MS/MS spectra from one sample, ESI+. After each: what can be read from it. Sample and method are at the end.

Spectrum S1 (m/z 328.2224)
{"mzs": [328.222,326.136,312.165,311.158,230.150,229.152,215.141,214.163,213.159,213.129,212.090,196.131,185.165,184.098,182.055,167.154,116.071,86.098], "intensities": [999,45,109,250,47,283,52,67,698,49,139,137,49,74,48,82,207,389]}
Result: The ion is C16H30N3O4+. This scan alone may not settle the call. RT 2.6 min.

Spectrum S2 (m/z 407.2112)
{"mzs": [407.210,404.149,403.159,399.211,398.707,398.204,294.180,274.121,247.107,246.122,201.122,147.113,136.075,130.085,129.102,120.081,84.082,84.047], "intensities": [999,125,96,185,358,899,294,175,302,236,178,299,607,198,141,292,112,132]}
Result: Fragments with one fitting formula: 120.081 C8H10N+. Possible markers: 120.081 (phenylalanine immonium). RT 2.6 min.

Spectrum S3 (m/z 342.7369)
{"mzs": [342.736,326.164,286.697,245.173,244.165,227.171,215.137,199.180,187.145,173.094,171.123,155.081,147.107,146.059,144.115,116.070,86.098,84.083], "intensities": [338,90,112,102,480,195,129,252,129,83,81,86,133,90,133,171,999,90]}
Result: Fragments with one fitting formula: 116.070 C5H10NO2+. RT 2.6 min.

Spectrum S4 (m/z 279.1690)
{"mzs": [279.172,277.163,259.797,249.107,246.097,242.093,239.039,221.100,220.068,199.088,157.133,130.087,123.118,121.086,120.081,116.073,86.098,84.083], "intensities": [426,88,86,94,80,96,86,80,129,86,115,118,121,163,999,110,455,83], "assignment": ["precursor","","","","","","","","","C12H11N2O+ (loss of C3H12O2)","C8H17N2O+ (loss of C7H6O2)","","C9H15+ (loss of C6H8N2O3)","","C8H10N+ (loss of C7H13NO3)","","",""]}
Result: Ion C15H23N2O3+, likely [M+H]+ of C15H22N2O3; structure open. Class: Carboxylic acids and derivatives. RT 2.6 min.

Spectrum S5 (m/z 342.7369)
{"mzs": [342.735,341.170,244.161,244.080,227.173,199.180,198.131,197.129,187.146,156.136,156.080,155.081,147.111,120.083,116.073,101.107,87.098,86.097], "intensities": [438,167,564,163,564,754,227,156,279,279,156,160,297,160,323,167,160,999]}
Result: Fragments with one fitting formula: 101.107 C5H13N2+, 86.097 C5H12N+. Possible markers: 86.097 (leucine or isoleucine immonium). RT 2.6 min.

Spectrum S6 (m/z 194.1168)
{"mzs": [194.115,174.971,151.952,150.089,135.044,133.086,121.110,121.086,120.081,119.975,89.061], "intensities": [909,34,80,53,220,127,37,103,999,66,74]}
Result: Formula candidates: C11H16NO2+ 0.36. Losses from the precursor: C3H9N to 135.044. Fragments with one fitting formula: 120.081 C8H10N+. Possible markers: 120.081 (phenylalanine immonium). RT 2.6 min.

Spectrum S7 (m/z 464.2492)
{"mzs": [464.249,462.227,445.102,390.223,389.216,361.218,295.113,277.134,276.133,245.126,215.143,206.101,205.098,189.122,157.137,147.114,120.080,86.098], "intensities": [999,152,73,155,633,178,71,77,413,75,75,77,596,278,74,93,329,272], "assignment": ["precursor","","","","C20H29N4O4+ (loss of C2H5NO2)","","","","C14H18N3O3+ (loss of C8H16N2O3)","","C15H19O+","","C11H13N2O2+","","","","C8H10N+",""]}
Result: Ion formula probably C22H34N5O6+. RT 2.6 min.

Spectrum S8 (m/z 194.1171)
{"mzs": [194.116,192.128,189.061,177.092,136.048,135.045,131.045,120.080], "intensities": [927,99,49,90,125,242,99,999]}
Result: Formula candidates: C11H16NO2+ 0.74. The first would be C11H15NO2 as [M+H]+. Assuming C11H16NO2+: main product ions: 177.092 C11H13O2+, 135.045 C8H7O2+, 120.080 C8H10N+. Losses from the precursor: C3H9N to 135.045. RT 2.6 min.

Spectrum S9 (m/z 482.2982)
{"mzs": [482.296,443.189,369.194,367.238,352.166,345.122,339.232,303.129,254.147,240.169,187.110,155.081,148.099,147.116,127.087,120.082,86.098,86.064], "intensities": [999,63,58,95,53,53,239,53,72,92,65,227,63,61,58,148,81,54], "assignment": ["precursor","","","","","","C21H29N3O+•","C11H19N4O6+ (loss of C12H21N)","C7H20N5O5+","C12H22N3O2+","C11H13N3+•","C7H11N2O2+","C9H12N2+•","C11H15+","C6H11N2O+","C8H10N+","",""]}
Result: Ion C23H40N5O6+, likely [M+H]+ of C23H39N5O6; structure open. Class: Polypeptides. This scan alone may not settle the call. RT 2.6 min.

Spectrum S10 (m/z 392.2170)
{"mzs": [392.216,346.157,332.190,278.116,265.157,262.124,261.094,230.166,229.154,214.172,183.087,182.083,136.076,132.100,129.100,120.082,116.072,86.098], "intensities": [681,150,130,165,182,139,139,144,999,130,208,237,450,127,170,266,124,419], "assignment": ["precursor","","","C18H16NO2+ (loss of C2H14N2O3)","","C18H16NO+ (loss of C2H14N2O4)","","C14H20N3+ (loss of C6H10O5)","C11H21N2O3+ (loss of C9H9NO2)","C16H22+•","","C12H10N2+•","C8H10NO+","","","C8H10N+","",""]}
Result: Ion C20H30N3O5+, likely [M+H]+ of C20H29N3O5; structure open. This scan alone may not settle the call. RT 2.6 min.
Chance of each structure for C20H29N3O5 [M+H]+: Tyr-Pro-Ile, CCC(C)C(NC(=O)C1CCCN1C(=O)C(N)Cc1ccc(O)cc1)C(=O)O, p=0.19; Tyr-Pro-Leu, CC(C)CC(NC(=O)C1CCCN1C(=O)C(N)Cc1ccc(O)cc1)C(=O)O, p=0.06; Leu-Tyr-Pro, CC(C)CC(N)C(=O)NC(Cc1ccc(O)cc1)C(=O)N1CCCC1C(=O)O, p=0.05; Tyr-Leu-Pro, CC(C)CC(NC(=O)C(N)Cc1ccc(O)cc1)C(=O)N1CCCC1C(=O)O, p=0.04; Ile-Tyr-Pro, CCC(C)C(N)C(=O)NC(Cc1ccc(O)cc1)C(=O)N1CCCC1C(=O)O, p=0.04; other, p=0.62

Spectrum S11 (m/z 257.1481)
{"mzs": [257.148,250.041,249.033,242.059,239.137,239.079,238.070,237.074,212.146,211.143,182.115,154.120,144.107,126.056,110.073,98.060,86.093,76.023], "intensities": [454,75,140,75,124,71,65,69,93,999,113,154,81,596,65,338,93,81], "assignment": ["precursor","","","","","","","","","C11H19N2O2+ (loss of CH2O2)","","","","C6H8NO2+ (loss of C6H13NO2)","","C5H8NO+ (loss of C7H13NO3)","",""]}
Result: Ion C12H21N2O4+, likely [M+H]+ of C12H20N2O4; structure open. Class: Carboxylic acids and derivatives. This scan alone may not settle the call. RT 2.6 min.
Chance of each structure for C12H20N2O4 [M+H]+: CCC(C)C(NC(=O)CN1CCCC1=O)C(=O)O, p=0.28; CCC(C)C(NC(=O)C1CCCN1C=O)C(=O)O (in silico), p=0.06; CCC(C)C(NC(=O)C1CCC(=O)N1C)C(=O)O, p=0.03; other, p=0.63

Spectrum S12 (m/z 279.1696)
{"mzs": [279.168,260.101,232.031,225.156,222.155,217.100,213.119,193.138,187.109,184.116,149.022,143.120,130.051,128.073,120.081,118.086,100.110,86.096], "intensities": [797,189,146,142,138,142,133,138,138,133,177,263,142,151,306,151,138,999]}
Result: Ion C15H23N2O3+, likely [M+H]+ of C15H22N2O3; structure open. RT 2.6 min.

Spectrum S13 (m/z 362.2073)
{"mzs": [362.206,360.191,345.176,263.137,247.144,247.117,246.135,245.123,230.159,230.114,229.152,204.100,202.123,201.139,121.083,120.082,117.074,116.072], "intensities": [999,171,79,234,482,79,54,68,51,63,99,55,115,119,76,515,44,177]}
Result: The ion is C19H28N3O4+. This scan alone may not settle the call. RT 2.6 min.

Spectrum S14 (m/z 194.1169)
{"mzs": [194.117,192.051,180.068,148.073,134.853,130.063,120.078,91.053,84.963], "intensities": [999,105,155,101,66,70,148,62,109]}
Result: The ion is C11H16NO2+. RT 2.6 min.

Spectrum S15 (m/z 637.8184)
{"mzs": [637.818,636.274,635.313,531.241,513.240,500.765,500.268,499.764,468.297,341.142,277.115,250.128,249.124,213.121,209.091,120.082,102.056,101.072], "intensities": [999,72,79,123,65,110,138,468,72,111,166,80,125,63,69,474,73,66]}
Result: Fragments with one fitting formula: 102.056 C4H8NO2+, 101.072 C4H9N2O+. RT 2.7 min.

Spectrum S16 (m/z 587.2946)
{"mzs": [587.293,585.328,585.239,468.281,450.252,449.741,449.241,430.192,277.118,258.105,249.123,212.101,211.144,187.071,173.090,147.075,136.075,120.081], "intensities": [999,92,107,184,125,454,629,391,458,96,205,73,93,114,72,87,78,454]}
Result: Fragments with one fitting formula: 120.081 C8H10N+. Possible markers: 120.081 (phenylalanine immonium). RT 2.7 min.

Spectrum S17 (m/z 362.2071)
{"mzs": [362.207,360.194,345.179,264.139,263.137,248.146,247.143,231.119,230.118,229.136,219.151,204.100,202.122,201.137,121.085,120.082,116.071,100.078], "intensities": [999,29,52,56,384,117,664,20,90,23,20,19,50,47,46,462,211,28], "assignment": ["precursor","","C19H25N2O4+ (loss of NH3)","","C14H19N2O3+ (loss of C5H9NO)","","C14H19N2O2+ (loss of C5H9NO2)","","C14H16NO2+ (loss of C5H12N2O2)","","","","C13H16NO+ (loss of C6H12N2O3)","C13H17N2+ (loss of C6H11NO4)","","C8H10N+","C5H10NO2+",""]}
Result: Tentatively Val-Phe-Pro, CC(C)C(N)C(=O)NC(Cc1ccccc1)C(=O)N1CCCC1C(=O)O or a related isomer (C19H27N3O4, [M+H]+). Class: Carboxylic acids and derivatives. RT 2.7 min.

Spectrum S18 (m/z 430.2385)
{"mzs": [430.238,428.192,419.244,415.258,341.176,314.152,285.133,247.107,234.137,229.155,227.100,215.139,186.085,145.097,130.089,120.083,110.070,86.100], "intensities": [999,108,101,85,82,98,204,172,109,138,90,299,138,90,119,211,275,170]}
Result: Fragments with one fitting formula: 145.097 C6H13N2O2+. RT 2.7 min.

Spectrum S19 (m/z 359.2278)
{"mzs": [359.231,357.201,345.182,263.138,247.142,246.121,230.116,229.135,219.143,204.100,202.123,201.138,173.127,132.102,120.081,116.071,100.077,86.098], "intensities": [57,39,75,522,956,40,199,61,39,39,86,203,75,38,999,350,130,55], "assignment": ["precursor","","","C14H19N2O3+ (loss of C2H12N2O2)","C14H19N2O2+ (loss of C2H12N2O3)","","C14H16NO2+ (loss of C2H15N3O3)","","","","C13H16NO+ (loss of C3H15N3O4)","C13H17N2+ (loss of C3H14N2O5)","C8H17N2O2+ (loss of C8H14N2O3)","","C8H10N+","C5H10NO2+","",""]}
Result: Ion formula probably C16H31N4O5+. RT 2.7 min.

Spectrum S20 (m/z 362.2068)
{"mzs": [362.207,360.194,360.163,346.185,345.181,264.144,263.138,248.147,247.143,245.129,230.117,219.150,202.124,201.138,121.084,120.081,116.071,100.076], "intensities": [999,33,26,20,54,56,522,95,689,20,78,26,45,75,33,424,184,43], "assignment": ["precursor","","","","C19H25N2O4+ (loss of NH3)","","C14H19N2O3+ (loss of C5H9NO)","","C14H19N2O2+ (loss of C5H9NO2)","","C14H16NO2+ (loss of C5H12N2O2)","","C13H16NO+ (loss of C6H12N2O3)","C13H17N2+ (loss of C6H11NO4)","","C8H10N+","C5H10NO2+","C5H10NO+"]}
Result: Tentatively Val-Phe-Pro, CC(C)C(N)C(=O)NC(Cc1ccccc1)C(=O)N1CCCC1C(=O)O or a related isomer (C19H27N3O4, [M+H]+). RT 2.7 min.

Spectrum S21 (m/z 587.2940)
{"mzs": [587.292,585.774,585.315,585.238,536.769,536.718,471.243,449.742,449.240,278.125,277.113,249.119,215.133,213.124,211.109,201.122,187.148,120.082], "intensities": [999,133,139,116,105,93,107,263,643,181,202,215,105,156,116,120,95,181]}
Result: Fragments with one fitting formula: 120.082 C8H10N+. Possible markers: 120.082 (phenylalanine immonium). RT 2.7 min.

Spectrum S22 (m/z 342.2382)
{"mzs": [342.237,340.698,340.171,305.209,230.153,229.155,227.174,225.162,225.124,215.139,211.148,187.107,183.153,173.092,120.080,116.071,110.072,86.098], "intensities": [999,49,48,62,60,907,138,59,46,50,127,48,45,72,97,183,50,374], "assignment": ["precursor","","","","C15H20NO+ (loss of C2H12N2O3)","C11H21N2O3+ (loss of C6H11NO)","","","C11H17N2O3+ (loss of C6H15NO)","C10H19N2O3+ (loss of C7H13NO)","C16H19+ (loss of CH13N3O4)","C8H15N2O3+ (loss of C9H17NO)","","C7H13N2O3+ (loss of C10H19NO)","C8H10N+","C5H10NO2+","C5H8N3+",""]}
Result: Likely diprotin A, CCC(C)C(N)C(=O)N1CCCC1C(=O)NC(C(=O)O)C(C)CC or a close isomer (C17H31N3O4, [M+H]+). Class: Carboxylic acids and derivatives. RT 2.7 min.
Chance of each structure for C17H31N3O4 [M+H]+: diprotin A, CCC(C)C(N)C(=O)N1CCCC1C(=O)NC(C(=O)O)C(C)CC, p=0.31; Leu-Pro-Ile, CCC(C)C(NC(=O)C1CCCN1C(=O)C(N)CC(C)C)C(=O)O, p=0.06; Ile-Pro-Leu, CCC(C)C(N)C(=O)N1CCCC1C(=O)NC(CC(C)C)C(=O)O, p=0.04; Leu-Pro-Leu, CC(C)CC(N)C(=O)N1CCCC1C(=O)NC(CC(C)C)C(=O)O, p=0.03; other, p=0.56

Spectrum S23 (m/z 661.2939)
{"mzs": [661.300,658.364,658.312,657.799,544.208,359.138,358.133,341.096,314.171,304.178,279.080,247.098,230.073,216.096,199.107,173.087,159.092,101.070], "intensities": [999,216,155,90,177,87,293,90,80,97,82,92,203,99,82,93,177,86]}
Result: Fragments with one fitting formula: 101.070 C4H9N2O+. RT 2.7 min.

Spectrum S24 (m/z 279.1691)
{"mzs": [279.168,266.741,264.095,261.115,259.057,257.102,233.162,219.109,204.134,195.052,177.096,166.079,149.023,132.101,121.084,120.082,117.069,86.098], "intensities": [972,55,73,51,58,51,120,75,51,60,56,70,85,142,142,999,55,502], "assignment": ["precursor","","","","","","","","","","","","C8H5O3+ (loss of C7H18N2)","C6H14NO2+ (loss of C9H9NO)","","C8H10N+ (loss of C7H13NO3)","C9H9+ (loss of C6H14N2O3)",""]}
Result: Ion C15H23N2O3+, likely [M+H]+ of C15H22N2O3; structure open. Class: Carboxylic acids and derivatives. This scan alone may not settle the call. RT 2.7 min.

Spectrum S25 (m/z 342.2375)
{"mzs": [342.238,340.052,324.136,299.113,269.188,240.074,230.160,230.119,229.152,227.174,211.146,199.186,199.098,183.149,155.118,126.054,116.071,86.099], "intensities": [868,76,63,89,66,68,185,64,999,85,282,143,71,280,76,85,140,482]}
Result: The ion is C17H32N3O4+. This scan alone may not settle the call. RT 2.7 min.

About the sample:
Sample origin: Mus musculus
Acquired on: maXis
This injection: material: feces; time: 11 months; antibiotics: none; method: reverse phase C18, ESI positive, maXis Impact HD; extract: ethanol-water (9:1); treatment: high-fat diet; health: Colon, NASH, obese; strain: C57Bl/6
Data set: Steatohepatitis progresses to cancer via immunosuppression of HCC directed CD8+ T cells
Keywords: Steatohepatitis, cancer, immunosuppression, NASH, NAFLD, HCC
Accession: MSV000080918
